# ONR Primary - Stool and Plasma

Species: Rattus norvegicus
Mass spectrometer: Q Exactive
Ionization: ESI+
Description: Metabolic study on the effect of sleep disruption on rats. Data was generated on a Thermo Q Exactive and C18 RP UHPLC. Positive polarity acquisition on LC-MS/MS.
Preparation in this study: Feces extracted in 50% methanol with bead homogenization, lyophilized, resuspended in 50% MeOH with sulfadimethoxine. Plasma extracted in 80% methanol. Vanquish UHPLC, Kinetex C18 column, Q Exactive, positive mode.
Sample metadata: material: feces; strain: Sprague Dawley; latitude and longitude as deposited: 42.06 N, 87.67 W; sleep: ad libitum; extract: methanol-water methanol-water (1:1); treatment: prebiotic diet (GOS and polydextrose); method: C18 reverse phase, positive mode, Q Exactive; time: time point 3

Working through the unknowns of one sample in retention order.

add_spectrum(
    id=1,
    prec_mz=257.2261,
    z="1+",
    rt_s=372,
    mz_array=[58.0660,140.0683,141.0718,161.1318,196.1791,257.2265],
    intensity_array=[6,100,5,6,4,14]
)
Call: Composition C19H29+; not identified further. This scan alone may not settle the call. Some main peaks are unassigned, so the spectrum may be mixed.

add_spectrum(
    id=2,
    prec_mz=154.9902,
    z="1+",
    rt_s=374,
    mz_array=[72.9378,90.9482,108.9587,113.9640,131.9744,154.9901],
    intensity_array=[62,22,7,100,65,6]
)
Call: Reads as inorganic or metal-containing ion. Confidence 0.80.

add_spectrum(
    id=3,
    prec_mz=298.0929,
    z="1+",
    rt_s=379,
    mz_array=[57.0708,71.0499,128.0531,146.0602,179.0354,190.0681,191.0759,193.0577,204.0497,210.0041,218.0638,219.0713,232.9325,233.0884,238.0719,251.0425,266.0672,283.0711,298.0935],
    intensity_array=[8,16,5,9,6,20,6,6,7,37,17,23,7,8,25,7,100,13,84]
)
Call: C14H20NO2S2+; most likely C14H19NO2S2 as [M+H]+. No structure assigned. Confidence 0.85.
Peak formulas, by exact mass: 57.0708 C4H9+; 71.0499 C4H7O+; 128.0531 C6H10NS+; 146.0602 C9H8NO+; 190.0681 C11H12NS+; 210.0041 C9H8NOS2+ (C5H12O lost); 218.0638 C12H12NOS+ (C2H8OS lost); 219.0713 C12H13NOS+•; 238.0719 C12H16NS2+ (C2H4O2 lost); 266.0672 C13H16NOS2+ (CH4O lost); 283.0711 C13H17NO2S2+•; 298.0935 C14H20NO2S2+ (precursor)

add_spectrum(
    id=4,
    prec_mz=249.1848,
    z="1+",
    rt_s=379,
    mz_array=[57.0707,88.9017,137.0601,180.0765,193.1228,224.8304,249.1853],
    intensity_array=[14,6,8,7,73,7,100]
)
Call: [M+H]+ of C16H24O2, probably 3',5'-Bis(tert-butyl)-4'-hydroxyacetophenone, CC(=O)c1cc(C(C)(C)C)c(O)c(C(C)(C)C)c1. Confidence 0.75.
Candidates for C16H24O2 [M+H]+, with the chance of each: 3',5'-Bis(tert-butyl)-4'-hydroxyacetophenone, CC(=O)c1cc(C(C)(C)C)c(O)c(C(C)(C)C)c1 (0.75); 1-(3,5-ditert-butyl-2-hydroxyphenyl)ethanone, CC(=O)c1cc(C(C)(C)C)cc(C(C)(C)C)c1O (0.03); 7-tert-butyl-2,2,8-trimethyl-3,4-dihydrochromen-6-ol, Cc1c2c(cc(O)c1C(C)(C)C)CCC(C)(C)O2 (0.03); other (0.19)
Peak formulas, by exact mass: 57.0707 C4H9+ from *C(C)(C)C; 137.0601 C8H9O2+; 193.1228 C12H17O2+ from *c1cc(C(C)=O)cc(C(C)(C)C)c1O; 249.1853 C16H25O2+ (precursor)

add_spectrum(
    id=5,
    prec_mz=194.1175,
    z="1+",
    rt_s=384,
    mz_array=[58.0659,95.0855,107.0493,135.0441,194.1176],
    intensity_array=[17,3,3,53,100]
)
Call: [M]+ of C11H16NO2; best candidate, uncertain: (4-carboxyphenyl)methyl-trimethylazanium, C[N+](C)(C)Cc1ccc(C(=O)O)cc1. Confidence 0.57.
Candidates for C11H16NO2 [M]+, with the chance of each: (4-carboxyphenyl)methyl-trimethylazanium, C[N+](C)(C)Cc1ccc(C(=O)O)cc1 (0.57); (3-carboxyphenyl)methyl-trimethylazanium, C[N+](C)(C)Cc1cccc(C(=O)O)c1 (0.06); other (0.37)
Peak formulas, by exact mass: 58.0659 C3H8N+; 95.0855 C7H11+ (C4H5NO2 lost); 107.0493 C7H7O+ (C4H9NO lost); 135.0441 C8H7O2+ (C3H9N lost); 194.1176 C11H16NO2+ (precursor)

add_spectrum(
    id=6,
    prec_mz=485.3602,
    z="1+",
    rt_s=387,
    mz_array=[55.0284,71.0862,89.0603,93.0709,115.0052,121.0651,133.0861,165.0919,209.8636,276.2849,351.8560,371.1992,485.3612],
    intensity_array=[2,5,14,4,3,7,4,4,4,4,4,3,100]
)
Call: Tentatively the lipid MG 26:4 (C29H50O4, [M+Na]+). Confidence 0.52.
Peak formulas, by exact mass: 71.0862 C5H11+; 93.0709 C7H9+; 121.0651 C8H9O+; 165.0919 C10H13O2+; 485.3612 C29H50NaO4+ (precursor)

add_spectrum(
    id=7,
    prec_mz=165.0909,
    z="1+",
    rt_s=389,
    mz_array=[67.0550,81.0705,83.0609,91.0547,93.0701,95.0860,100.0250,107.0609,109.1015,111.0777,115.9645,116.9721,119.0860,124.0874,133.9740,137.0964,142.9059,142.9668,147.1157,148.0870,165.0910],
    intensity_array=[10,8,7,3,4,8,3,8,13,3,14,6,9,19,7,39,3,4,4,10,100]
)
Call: C10H13O2+; most likely C10H12O2 as [M+H]+. No structure assigned. Confidence 0.71.
Candidates for C10H12O2 [M+H]+, with the chance of each: Duroquinone, CC1=C(C)C(=O)C(C)=C(C)C1=O (0.27); CC1=C2CCC(C)C=C2OC1=O (0.04); other (0.69)
Peak formulas, by exact mass: 67.0550 C5H7+ (C5H6O2 lost); 81.0705 C6H9+ (C4H4O2 lost); 91.0547 C7H7+ (C3H6O2 lost); 93.0701 C7H9+ (C3H4O2 lost); 95.0860 C7H11+ (C3H2O2 lost); 109.1015 C8H13+ (C2O2 lost); 119.0860 C9H11+ (CH2O2 lost); 137.0964 C9H13O+ (CO lost); 165.0910 C10H13O2+ (precursor)

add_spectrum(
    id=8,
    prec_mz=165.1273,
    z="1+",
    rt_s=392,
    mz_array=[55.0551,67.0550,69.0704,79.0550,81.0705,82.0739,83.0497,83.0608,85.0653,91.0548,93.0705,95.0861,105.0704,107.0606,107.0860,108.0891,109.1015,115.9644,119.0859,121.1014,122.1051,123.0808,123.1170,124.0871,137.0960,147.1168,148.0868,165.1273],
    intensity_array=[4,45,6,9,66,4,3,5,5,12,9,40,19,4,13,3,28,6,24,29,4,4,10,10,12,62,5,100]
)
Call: C11H17O+; most likely C11H16O as [M+H]+. No structure assigned. Likely class: Organooxygen compounds. Confidence 0.79.
Candidates for C11H16O [M+H]+, with the chance of each: bicyclo[5.3.1]undec-7-en-2-one, O=C1CCCCC2=CCCC1C2 (0.10); other (0.90)
Peak formulas, by exact mass: 55.0551 C4H7+; 67.0550 C5H7+ (C6H10O lost); 69.0704 C5H9+ (C6H8O lost); 79.0550 C6H7+ (C5H10O lost); 81.0705 C6H9+ (C5H8O lost); 83.0497 C5H7O+ (C6H10 lost); 85.0653 C5H9O+ (C6H8 lost); 91.0548 C7H7+ (C4H10O lost); 93.0705 C7H9+ (C4H8O lost); 95.0861 C7H11+ (C4H6O lost); 105.0704 C8H9+ (C3H8O lost); 107.0860 C8H11+ (C3H6O lost); 109.1015 C8H13+ (C3H4O lost); 119.0859 C9H11+ (C2H6O lost); 121.1014 C9H13+ (C2H4O lost); 123.0808 C8H11O+ (C3H6 lost); 123.1170 C9H15+ (C2H2O lost); 137.0960 C9H13O+ (C2H4 lost); 147.1168 C11H15+ (H2O lost); 165.1273 C11H17O+ (precursor)

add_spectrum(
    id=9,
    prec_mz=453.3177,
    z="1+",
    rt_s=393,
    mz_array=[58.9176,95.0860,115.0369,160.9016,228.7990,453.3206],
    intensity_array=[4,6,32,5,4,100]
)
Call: Best ion formula, uncertain: C24H46NaO6+. Confidence 0.54.
Candidates for C24H46O6 [M+Na]+, with the chance of each: Sorbitan stearate, CCCCCCCCCCCCCCCCCC(=O)OCC(O)C1OCC(O)C1O (0.30); other (0.70)
Peak formulas, by exact mass: 95.0860 C7H11+; 115.0369 C3H8NaO3+; 453.3206 C24H46NaO6+ (precursor)

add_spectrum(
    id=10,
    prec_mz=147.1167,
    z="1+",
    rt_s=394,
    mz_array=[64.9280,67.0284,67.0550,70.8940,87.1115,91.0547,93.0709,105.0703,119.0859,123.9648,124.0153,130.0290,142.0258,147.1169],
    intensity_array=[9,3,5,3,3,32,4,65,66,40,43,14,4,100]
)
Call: Best ion formula, uncertain: C11H15+. This scan alone may not settle the call. Confidence 0.87.
Peak formulas, by exact mass: 67.0550 C5H7+ (C6H8 lost); 91.0547 C7H7+ (C4H8 lost); 93.0709 C7H9+ (C4H6 lost); 105.0703 C8H9+ (C3H6 lost); 119.0859 C9H11+ (C2H4 lost); 147.1169 C11H15+ (precursor)

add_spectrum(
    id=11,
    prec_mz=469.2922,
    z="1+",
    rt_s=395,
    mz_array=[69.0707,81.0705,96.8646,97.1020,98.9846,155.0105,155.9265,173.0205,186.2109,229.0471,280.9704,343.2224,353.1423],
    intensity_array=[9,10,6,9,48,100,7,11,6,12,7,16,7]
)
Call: Probably LPG O-16:1, C22H45O8P, as [M+H]+. Confidence 0.89.
Peak formulas, by exact mass: 69.0707 C5H9+; 81.0705 C6H9+; 97.1020 C7H13+; 98.9846 H4O4P+; 155.0105 C3H8O5P+; 173.0205 C3H10O6P+; 229.0471 C6H14O7P+

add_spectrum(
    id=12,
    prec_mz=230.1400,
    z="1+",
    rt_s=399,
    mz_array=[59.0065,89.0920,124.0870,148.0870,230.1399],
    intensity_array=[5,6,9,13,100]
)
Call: Best ion formula, uncertain: C12H16N5+. Confidence 0.76.
Peak formulas, by exact mass: 124.0870 C6H10N3+; 148.0870 C8H10N3+ (C4H6N2 lost); 230.1399 C12H16N5+ (precursor)

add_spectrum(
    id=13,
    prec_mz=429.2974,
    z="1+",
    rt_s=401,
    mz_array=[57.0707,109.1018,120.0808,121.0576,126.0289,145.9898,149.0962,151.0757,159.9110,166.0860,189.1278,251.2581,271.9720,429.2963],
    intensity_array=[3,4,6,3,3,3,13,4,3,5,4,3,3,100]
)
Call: By mass alone: 149.0962 C10H13O+, 120.0808 C8H10N+, 109.1018 C8H13+. Possible markers: 120.0808 (phenylalanine immonium). Formula: undetermined. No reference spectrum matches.

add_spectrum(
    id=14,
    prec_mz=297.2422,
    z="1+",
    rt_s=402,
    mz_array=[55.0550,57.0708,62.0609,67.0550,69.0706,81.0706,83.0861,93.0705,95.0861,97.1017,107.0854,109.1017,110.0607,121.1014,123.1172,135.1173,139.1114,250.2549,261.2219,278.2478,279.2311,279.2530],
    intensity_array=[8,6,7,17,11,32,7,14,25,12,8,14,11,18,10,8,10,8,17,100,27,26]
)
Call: Composition C18H33O3+; not identified further. This scan alone may not settle the call. Confidence 0.98.
Peak formulas, by exact mass: 55.0550 C4H7+; 57.0708 C4H9+; 67.0550 C5H7+; 69.0706 C5H9+; 81.0706 C6H9+; 83.0861 C6H11+; 93.0705 C7H9+; 95.0861 C7H11+; 97.1017 C7H13+; 107.0854 C8H11+; 109.1017 C8H13+; 121.1014 C9H13+; 123.1172 C9H15+; 135.1173 C10H15+; 139.1114 C9H15O+; 261.2219 C18H29O+ (2 H2O lost)

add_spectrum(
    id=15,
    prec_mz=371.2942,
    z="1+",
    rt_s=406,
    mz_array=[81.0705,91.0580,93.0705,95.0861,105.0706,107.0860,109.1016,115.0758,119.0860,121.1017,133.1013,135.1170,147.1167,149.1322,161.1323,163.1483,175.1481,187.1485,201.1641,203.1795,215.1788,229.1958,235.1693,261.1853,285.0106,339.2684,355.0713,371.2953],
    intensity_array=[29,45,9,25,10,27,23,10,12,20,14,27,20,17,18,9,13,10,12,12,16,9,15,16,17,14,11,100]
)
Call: Composition C25H39O2+; not identified further. Likely class: Steroids and steroid derivatives. Confidence 1.00.
Peak formulas, by exact mass: 81.0705 C6H9+; 93.0705 C7H9+; 95.0861 C7H11+; 105.0706 C8H9+; 107.0860 C8H11+; 109.1016 C8H13+; 115.0758 C6H11O2+; 119.0860 C9H11+; 121.1017 C9H13+; 133.1013 C10H13+; 135.1170 C10H15+; 147.1167 C11H15+; 149.1322 C11H17+; 161.1323 C12H17+; 163.1483 C12H19+; 175.1481 C13H19+; 187.1485 C14H19+; 201.1641 C15H21+; 203.1795 C15H23+; 229.1958 C17H25+; 235.1693 C15H23O2+; 261.1853 C17H25O2+; 339.2684 C24H35O+ (CH4O lost); 371.2953 C25H39O2+ (precursor)

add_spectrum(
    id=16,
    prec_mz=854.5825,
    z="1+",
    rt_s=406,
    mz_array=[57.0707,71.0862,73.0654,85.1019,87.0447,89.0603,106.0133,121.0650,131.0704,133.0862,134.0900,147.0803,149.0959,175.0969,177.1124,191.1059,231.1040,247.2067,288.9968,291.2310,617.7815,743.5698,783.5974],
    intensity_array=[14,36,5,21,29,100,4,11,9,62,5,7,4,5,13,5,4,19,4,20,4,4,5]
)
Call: Tentatively CCCCCCCCCc1ccc(OCCOCCOCCOCCOCCOCCOCCOCCOCCOCCOCCOCCOCCOCCO)cc1 or a related isomer (C43H80O15, [M+NH4]+). Confidence 0.52.
Candidates for C43H80O15 [M+NH4]+, with the chance of each: CCCCCCCCCc1ccc(OCCOCCOCCOCCOCCOCCOCCOCCOCCOCCOCCOCCOCCOCCO)cc1 (0.33); CCC(C)CCC(CC)c1ccc(OCCOCCOCCOCCOCCOCCOCCOCCOCCOCCOCCOCCOCCOCCO)cc1 (0.06); CCCCCCC(C)(C)c1ccc(OCCOCCOCCOCCOCCOCCOCCOCCOCCOCCOCCOCCOCCOCCO)cc1 (0.04); other (0.57)
Peak formulas, by exact mass: 57.0707 C4H9+; 71.0862 C5H11+; 73.0654 C4H9O+; 85.1019 C6H13+; 87.0447 C4H7O2+; 89.0603 C4H9O2+; 121.0650 C8H9O+; 131.0704 C6H11O3+; 133.0862 C6H13O3+; 147.0803 C10H11O+; 149.0959 C10H13O+; 175.0969 C8H15O4+; 177.1124 C8H17O4+; 247.2067 C17H27O+; 743.5698 C42H79O10+

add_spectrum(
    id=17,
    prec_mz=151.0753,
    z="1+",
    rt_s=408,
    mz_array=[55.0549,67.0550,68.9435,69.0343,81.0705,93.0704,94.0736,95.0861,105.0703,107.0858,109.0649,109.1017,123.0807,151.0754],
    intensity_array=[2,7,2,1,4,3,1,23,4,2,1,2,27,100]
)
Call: C9H11O2+; most likely C9H10O2 as [M+H]+. No structure assigned. Confidence 0.71.
Candidates for C9H10O2 [M+H]+, with the chance of each: 2-Ethyl-4-(2-furanyl)-2-propenal, CCC(C=O)=Cc1ccco1 (0.12); 2-methyl-3-(3-methylfuran-2-yl)prop-2-enal, CC(C=O)=Cc1occc1C (0.06); other (0.82)
Peak formulas, by exact mass: 55.0549 C4H7+ (C5H4O2 lost); 67.0550 C5H7+ (C4H4O2 lost); 69.0343 C4H5O+ (C5H6O lost); 81.0705 C6H9+ (C3H2O2 lost); 93.0704 C7H9+ (C2H2O2 lost); 95.0861 C7H11+ (C2O2 lost); 105.0703 C8H9+ (CH2O2 lost); 107.0858 C8H11+ (CO2 lost); 109.0649 C7H9O+ (C2H2O lost); 123.0807 C8H11O+ (CO lost); 151.0754 C9H11O2+ (precursor)

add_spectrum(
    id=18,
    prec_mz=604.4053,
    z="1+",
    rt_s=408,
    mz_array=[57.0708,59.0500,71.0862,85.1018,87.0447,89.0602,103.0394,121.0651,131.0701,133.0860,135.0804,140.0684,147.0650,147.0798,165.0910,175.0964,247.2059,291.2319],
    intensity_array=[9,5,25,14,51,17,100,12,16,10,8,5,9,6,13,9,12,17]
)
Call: Tentatively CCCCCCCCCc1ccc(OCCOCCOCCOCCOCCOCCOCCOCC(=O)O)cc1 or a related isomer (C31H54O10, [M+NH4]+). Likely class: Phenol ethers. Confidence 0.52.
Candidates for C31H54O10 [M+NH4]+, with the chance of each: CCCCCCCCCc1ccc(OCCOCCOCCOCCOCCOCCOCCOCC(=O)O)cc1 (0.39); CCC(C)CCC(CC)c1ccc(OCCOCCOCCOCCOCCOCCOCCOCC(=O)O)cc1 (0.05); CCCCCCC(C)(C)c1ccc(OCCOCCOCCOCCOCCOCCOCCOCC(=O)O)cc1 (in silico) (0.03); other (0.53)
Peak formulas, by exact mass: 57.0708 C4H9+; 59.0500 C3H7O+; 71.0862 C5H11+; 85.1018 C6H13+; 87.0447 C4H7O2+; 89.0602 C4H9O2+; 103.0394 C4H7O3+; 121.0651 C8H9O+; 131.0701 C6H11O3+; 133.0860 C6H13O3+; 135.0804 C9H11O+; 147.0650 C6H11O4+; 165.0910 C10H13O2+; 175.0964 C8H15O4+; 247.2059 C17H27O+; 291.2319 C19H31O2+

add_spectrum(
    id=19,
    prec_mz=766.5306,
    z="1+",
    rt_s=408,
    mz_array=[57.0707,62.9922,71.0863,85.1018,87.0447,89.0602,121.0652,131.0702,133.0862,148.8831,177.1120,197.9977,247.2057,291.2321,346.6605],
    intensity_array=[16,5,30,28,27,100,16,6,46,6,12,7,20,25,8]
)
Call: Tentatively CCCCCCCCCc1ccc(OCCOCCOCCOCCOCCOCCOCCOCCOCCOCCOCCOCCO)cc1 or a related isomer (C39H72O13, [M+NH4]+). Likely class: Phenol ethers. Confidence 0.53.
Candidates for C39H72O13 [M+NH4]+, with the chance of each: CCCCCCCCCc1ccc(OCCOCCOCCOCCOCCOCCOCCOCCOCCOCCOCCOCCO)cc1 (0.34); CCCCCCC(C)(C)c1ccc(OCCOCCOCCOCCOCCOCCOCCOCCOCCOCCOCCOCCO)cc1 (0.10); CCC(C)CCC(CC)c1ccc(OCCOCCOCCOCCOCCOCCOCCOCCOCCOCCOCCOCCO)cc1 (0.06); CCCCC(CCCC)c1ccc(OCCOCCOCCOCCOCCOCCOCCOCCOCCOCCOCCOCCO)cc1 (0.03); other (0.47)
Peak formulas, by exact mass: 57.0707 C4H9+; 71.0863 C5H11+; 85.1018 C6H13+; 87.0447 C4H7O2+; 89.0602 C4H9O2+; 121.0652 C8H9O+; 131.0702 C6H11O3+; 133.0862 C6H13O3+; 177.1120 C8H17O4+; 247.2057 C17H27O+; 291.2321 C19H31O2+
